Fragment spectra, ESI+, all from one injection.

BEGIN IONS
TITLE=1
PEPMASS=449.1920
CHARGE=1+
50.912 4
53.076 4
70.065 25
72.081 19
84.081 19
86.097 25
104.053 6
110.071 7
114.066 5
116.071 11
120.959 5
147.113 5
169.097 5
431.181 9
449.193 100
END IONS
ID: Neutral losses: H2O to 431.181. Small ions: 116.071 C5H10NO2+, 114.066 C4H8N3O+, 110.071 C5H8N3+, 86.097 C5H12N+, 84.081 C5H10N+, 72.081 C4H10N+, 70.065 C4H8N+. Commonly read as 110.071 (histidine immonium), 86.097 (leucine or isoleucine immonium), 84.081 (lysine or pipecolate immonium), though other structures fit. Retention 116 s.

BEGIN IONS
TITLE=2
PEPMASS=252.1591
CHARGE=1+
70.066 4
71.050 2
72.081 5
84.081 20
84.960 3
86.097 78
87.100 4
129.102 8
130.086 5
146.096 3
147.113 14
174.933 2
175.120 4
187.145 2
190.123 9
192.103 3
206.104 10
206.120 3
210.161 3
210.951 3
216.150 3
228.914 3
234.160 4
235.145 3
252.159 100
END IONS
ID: Best ion formula, uncertain: C14H22NO3+. Retention 100 s.
Assigned peaks: 70.066 C4H8N+; 72.081 C4H10N+; 84.081 C5H10N+; 86.097 C5H12N+; 130.086 C6H12NO2+; 190.123 C12H16NO+ (loss of C2H6O2); 192.103 C11H14NO2+ (loss of C3H8O); 252.159 C14H22NO3+ precursor

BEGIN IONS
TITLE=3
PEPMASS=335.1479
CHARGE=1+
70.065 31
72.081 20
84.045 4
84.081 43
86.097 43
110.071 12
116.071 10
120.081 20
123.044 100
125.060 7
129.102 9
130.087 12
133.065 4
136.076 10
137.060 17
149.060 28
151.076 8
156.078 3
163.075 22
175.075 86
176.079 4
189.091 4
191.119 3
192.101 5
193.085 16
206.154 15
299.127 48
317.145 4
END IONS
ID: Neutral losses: 2 H2O to 299.127. Small ions: 136.076 C8H10NO+, 130.087 C6H12NO2+, 125.060 C7H9O2+, 123.044 C7H7O2+, 120.081 C8H10N+, 116.071 C5H10NO2+, 86.097 C5H12N+, 84.081 C5H10N+, 72.081 C4H10N+, 70.065 C4H8N+. Commonly read as 120.081 (phenylalanine immonium), 86.097 (leucine or isoleucine immonium), 84.081 (lysine or pipecolate immonium), though other structures fit. Retention 147 s.

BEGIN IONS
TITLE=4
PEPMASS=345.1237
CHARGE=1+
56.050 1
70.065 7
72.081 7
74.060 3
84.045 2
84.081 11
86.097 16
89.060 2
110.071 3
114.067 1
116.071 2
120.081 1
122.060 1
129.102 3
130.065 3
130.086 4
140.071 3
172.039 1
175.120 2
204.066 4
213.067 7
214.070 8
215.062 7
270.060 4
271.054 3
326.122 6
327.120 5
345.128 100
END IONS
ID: Small ions: 140.071 C7H10NO2+, 130.065 C9H8N+, 122.060 C7H8NO+, 120.081 C8H10N+, 116.071 C5H10NO2+, 110.071 C5H8N3+, 89.060 C4H9O2+, 86.097 C5H12N+, 84.081 C5H10N+, 84.045 C4H6NO+, 74.060 C3H8NO+, 72.081 C4H10N+, 70.065 C4H8N+, 56.050 C3H6N+. Commonly read as 130.065 (indole methylene), 110.071 (histidine immonium), 86.097 (leucine or isoleucine immonium), though other structures fit. Retention 146 s.

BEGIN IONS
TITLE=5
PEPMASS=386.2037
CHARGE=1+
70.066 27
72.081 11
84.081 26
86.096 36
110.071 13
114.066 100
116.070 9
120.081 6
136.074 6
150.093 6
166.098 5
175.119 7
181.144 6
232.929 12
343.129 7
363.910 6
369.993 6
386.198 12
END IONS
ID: Best ion formula, uncertain: C19H29N3NaO4+. This ion alone may not settle the call. Retention 108 s.
Assigned peaks: 70.066 C4H8N+; 72.081 C4H10N+; 84.081 C5H10N+; 86.096 C5H12N+; 110.071 C5H8N3+; 114.066 C4H8N3O+; 120.081 C8H10N+; 166.098 C8H12N3O+

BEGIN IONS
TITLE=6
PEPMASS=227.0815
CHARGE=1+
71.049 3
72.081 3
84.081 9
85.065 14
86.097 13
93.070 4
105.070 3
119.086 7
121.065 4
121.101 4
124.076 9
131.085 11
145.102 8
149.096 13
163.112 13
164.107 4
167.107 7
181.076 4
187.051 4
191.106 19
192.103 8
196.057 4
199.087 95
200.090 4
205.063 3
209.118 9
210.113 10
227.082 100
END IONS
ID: Best ion formula, uncertain: C13H11N2O2+. Retention 148 s.
Assigned peaks: 131.085 C10H11+ (loss of C3N2O2); 181.076 C12H9N2+ (loss of CH2O2); 199.087 C12H11N2O+ (loss of CO); 227.082 C13H11N2O2+ precursor

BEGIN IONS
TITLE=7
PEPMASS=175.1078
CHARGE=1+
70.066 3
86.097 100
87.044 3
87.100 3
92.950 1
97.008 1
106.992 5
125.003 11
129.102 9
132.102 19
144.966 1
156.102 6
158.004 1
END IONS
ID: Tentatively 2-(carbamoylamino)-3-methylpentanoic acid, CCC(C)C(NC(N)=O)C(=O)O or a related isomer (C7H14N2O3, [M+H]+). Retention 100 s.
Assigned peaks: 86.097 C5H12N+ (loss of C2H3NO3); 129.102 C6H13N2O+ (loss of CH2O2); 132.102 C6H14NO2+ (loss of HNCO)
Candidates for C7H14N2O3 [M+H]+, with the chance of each: 2-(carbamoylamino)-3-methylpentanoic acid, CCC(C)C(NC(N)=O)C(=O)O 40%; CC(C)CC(NC(N)=O)C(=O)O 4%; not listed 56%

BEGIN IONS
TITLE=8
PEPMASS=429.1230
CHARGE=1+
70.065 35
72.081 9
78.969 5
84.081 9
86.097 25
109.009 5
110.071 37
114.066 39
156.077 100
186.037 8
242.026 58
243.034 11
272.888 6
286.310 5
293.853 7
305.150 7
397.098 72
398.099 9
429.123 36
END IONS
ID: Candidate ion formulas, none certain: C20H21N4O5S+ 0.51. The first would be C20H20N4O5S as [M+H]+. Under C20H21N4O5S+: fragments: 397.098 C19H17N4O4S+, 243.034 C11H7N4OS+, 186.037 C11H8NS+, 156.077 C6H10N3O2+, 114.066 C4H8N3O+, 110.071 C5H8N3+, 86.097 C5H12N+, 84.081 C5H10N+, 72.081 C4H10N+, 70.065 C4H8N+. Neutral losses: CH4O to 397.098. Retention 102 s.

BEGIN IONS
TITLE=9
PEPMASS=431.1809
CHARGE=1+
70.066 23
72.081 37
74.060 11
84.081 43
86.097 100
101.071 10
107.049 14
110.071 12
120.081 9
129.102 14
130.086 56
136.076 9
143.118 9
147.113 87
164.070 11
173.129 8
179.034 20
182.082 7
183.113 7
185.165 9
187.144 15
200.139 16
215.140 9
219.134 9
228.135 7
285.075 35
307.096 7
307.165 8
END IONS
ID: Ion C22H27N2O7+, likely [M+H]+ of C22H26N2O7; structure open. Retention 146 s.
Assigned peaks: 70.066 C4H8N+; 72.081 C4H10N+; 74.060 C3H8NO+; 84.081 C5H10N+; 86.097 C5H12N+; 101.071 C4H9N2O+; 107.049 C7H7O+; 120.081 C8H10N+; 129.102 C6H13N2O+; 130.086 C6H12NO2+; 136.076 C8H10NO+; 143.118 C7H15N2O+; 147.113 C6H15N2O2+; 164.070 C9H10NO2+; 173.129 C8H17N2O2+; 179.034 C9H7O4+; 182.082 C9H12NO3+; 183.113 C9H15N2O2+; 185.165 C10H21N2O+; 187.144 C9H19N2O2+; 215.140 C10H19N2O3+; 219.134 C9H19N2O4+; 285.075 C16H13O5+; 307.096 C19H15O4+; 307.165 C16H23N2O4+

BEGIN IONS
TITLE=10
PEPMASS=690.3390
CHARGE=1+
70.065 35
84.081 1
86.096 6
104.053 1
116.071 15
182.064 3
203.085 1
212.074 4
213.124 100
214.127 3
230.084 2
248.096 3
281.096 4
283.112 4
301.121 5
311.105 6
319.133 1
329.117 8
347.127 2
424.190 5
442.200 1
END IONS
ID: Ion C30H52N5O11S+, likely [M+H]+ of C30H51N5O11S; structure open. Retention 152 s.
Assigned peaks: 70.065 C4H8N+; 86.096 C5H12N+; 116.071 C5H10NO2+; 213.124 C10H17N2O3+; 424.190 C20H30N3O5S+
Candidates for C30H51N5O11S [M+H]+, with the chance of each: CSCCC(NCC(=O)C(O)C(O)C(O)CO)C(=O)NC(C)C(=O)NC(CC(C)C)C(=O)N1CCCC1C(=O)N1CCCC1C(=O)O (in silico) 20%; not listed 80%

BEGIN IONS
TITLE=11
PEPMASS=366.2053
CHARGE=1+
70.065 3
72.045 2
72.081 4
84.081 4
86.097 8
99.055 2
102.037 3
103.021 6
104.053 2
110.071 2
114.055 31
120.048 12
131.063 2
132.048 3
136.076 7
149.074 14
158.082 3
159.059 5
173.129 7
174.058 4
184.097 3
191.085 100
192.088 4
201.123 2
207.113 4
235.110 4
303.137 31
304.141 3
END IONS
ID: Candidate ion formulas, none certain: C15H32N3O5S+ 0.25. Small ions: 136.076 C8H10NO+, 114.055 C5H8NO2+, 86.097 C5H12N+. Retention 144 s.

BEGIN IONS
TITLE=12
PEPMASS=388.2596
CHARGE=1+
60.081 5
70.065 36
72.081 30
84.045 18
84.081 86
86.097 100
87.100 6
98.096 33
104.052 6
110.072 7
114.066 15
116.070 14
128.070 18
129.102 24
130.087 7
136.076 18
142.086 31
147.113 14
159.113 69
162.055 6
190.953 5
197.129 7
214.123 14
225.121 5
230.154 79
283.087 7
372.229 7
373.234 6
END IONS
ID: Candidate ion formulas, none certain: C22H34N3O3+ 0.70. The first would be C22H33N3O3 as [M+H]+. Under C22H34N3O3+: fragment formulas: 372.229 C21H30N3O3+, 230.154 C15H20NO+, 214.123 C14H16NO+, 197.129 C10H17N2O2+, 162.055 C9H8NO2+, 159.113 C7H15N2O2+, 147.113 C6H15N2O2+, 142.086 C7H12NO2+, 136.076 C8H10NO+, 130.087 C6H12NO2+, 129.102 C6H13N2O+, 128.070 C6H10NO2+, 116.070 C5H10NO2+, 114.066 C4H8N3O+, 110.072 C5H8N3+, 98.096 C6H12N+, 86.097 C5H12N+, 84.081 C5H10N+, 84.045 C4H6NO+, 72.081 C4H10N+, 70.065 C4H8N+, 60.081 C3H10N+. Retention 124 s.

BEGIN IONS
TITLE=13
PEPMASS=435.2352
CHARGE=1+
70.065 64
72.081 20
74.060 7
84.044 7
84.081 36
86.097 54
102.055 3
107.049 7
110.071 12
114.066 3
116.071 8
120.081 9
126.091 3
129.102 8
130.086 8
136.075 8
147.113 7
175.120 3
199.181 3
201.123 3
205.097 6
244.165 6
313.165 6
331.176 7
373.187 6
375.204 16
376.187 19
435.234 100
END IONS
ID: Candidate ion formulas, none certain: C20H31N6O5+ 0.14. Small ions: 147.113 C6H15N2O2+, 120.081 C8H10N+, 116.071 C5H10NO2+, 110.071 C5H8N3+, 107.049 C7H7O+, 102.055 C4H8NO2+, 86.097 C5H12N+, 84.081 C5H10N+, 84.044 C4H6NO+, 74.060 C3H8NO+, 72.081 C4H10N+, 70.065 C4H8N+. Commonly read as 110.071 (histidine immonium), 86.097 (leucine or isoleucine immonium), 84.081 (lysine or pipecolate immonium), though other structures fit. Retention 148 s.

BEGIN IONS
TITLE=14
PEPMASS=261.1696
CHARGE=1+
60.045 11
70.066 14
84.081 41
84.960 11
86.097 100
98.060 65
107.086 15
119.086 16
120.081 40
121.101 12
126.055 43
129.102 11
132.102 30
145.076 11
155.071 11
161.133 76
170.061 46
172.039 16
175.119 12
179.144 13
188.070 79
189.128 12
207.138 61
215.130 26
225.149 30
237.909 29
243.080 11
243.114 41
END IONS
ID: Neutral losses: 2 H2O to 225.149, 3 H2O to 207.138. Small ions: 145.076 C9H9N2+, 120.081 C8H10N+, 98.060 C5H8NO+, 86.097 C5H12N+, 84.081 C5H10N+, 70.066 C4H8N+, 60.045 C2H6NO+. Commonly read as 120.081 (phenylalanine immonium), 86.097 (leucine or isoleucine immonium), 84.081 (lysine or pipecolate immonium), though other structures fit. Retention 115 s.

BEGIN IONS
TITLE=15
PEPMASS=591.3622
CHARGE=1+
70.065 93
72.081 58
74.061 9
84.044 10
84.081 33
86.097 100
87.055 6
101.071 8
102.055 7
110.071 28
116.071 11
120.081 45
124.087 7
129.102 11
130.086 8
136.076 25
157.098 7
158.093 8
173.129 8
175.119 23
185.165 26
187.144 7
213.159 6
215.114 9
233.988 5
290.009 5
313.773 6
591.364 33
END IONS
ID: Small ions: 173.129 C8H17N2O2+, 136.076 C8H10NO+, 120.081 C8H10N+, 116.071 C5H10NO2+, 110.071 C5H8N3+, 102.055 C4H8NO2+, 101.071 C4H9N2O+, 87.055 C3H7N2O+, 86.097 C5H12N+, 84.081 C5H10N+, 84.044 C4H6NO+, 74.061 C3H8NO+, 72.081 C4H10N+, 70.065 C4H8N+. Commonly read as 136.076 (tyrosine immonium), 120.081 (phenylalanine immonium), 110.071 (histidine immonium), though other structures fit. Retention 156 s.
